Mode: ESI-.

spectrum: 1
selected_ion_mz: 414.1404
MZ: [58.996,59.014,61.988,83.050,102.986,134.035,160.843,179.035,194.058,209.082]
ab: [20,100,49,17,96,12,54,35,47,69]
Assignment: Fragments with one fitting formula: 83.050 C5H7O-, 59.014 C2H3O2-. Tentative formulas, best first: C19H28NO5S2- 0.10. CE 27.5.

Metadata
Source given for the study: Sagittaria trifolia
MS platform: Q Exactive
Dataset: Reference metabolome of Sagittaria trifolia, several tissues, redundant spectra removed
